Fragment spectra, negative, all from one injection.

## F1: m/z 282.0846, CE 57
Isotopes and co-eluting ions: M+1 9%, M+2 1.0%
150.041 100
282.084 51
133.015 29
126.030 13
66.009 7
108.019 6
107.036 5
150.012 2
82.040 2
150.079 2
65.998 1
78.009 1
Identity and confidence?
Tentative composition C15H12N3O3-. May be an in-source fragment. Confidence 0.86. tR 2.4 min.

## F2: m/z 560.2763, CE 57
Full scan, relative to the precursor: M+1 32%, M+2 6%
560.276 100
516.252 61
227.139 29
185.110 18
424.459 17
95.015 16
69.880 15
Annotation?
Tentative formulas, best first: C30H43NO7P- 0.26. tR 2.4 min.

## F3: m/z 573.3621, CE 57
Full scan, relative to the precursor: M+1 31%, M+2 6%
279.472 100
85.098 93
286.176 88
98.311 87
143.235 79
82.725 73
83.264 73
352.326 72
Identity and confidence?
Tentative composition C26H49N6O8-. This ion alone may not settle the call. Some main peaks are unassigned, so the spectrum may be mixed. tR 2.4 min.

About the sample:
Mass spectrometer: Thermo Q Exactive HF hybrid Orbitrap
Preparation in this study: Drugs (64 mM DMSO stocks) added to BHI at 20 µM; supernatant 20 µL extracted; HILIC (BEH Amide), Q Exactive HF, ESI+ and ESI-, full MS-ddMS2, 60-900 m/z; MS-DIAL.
Dose: 20 µM
Material: bacterial growth medium
Run type: medium control
Treatment: Tamoxifen
Medium: Brain Heart Infusion
Dataset: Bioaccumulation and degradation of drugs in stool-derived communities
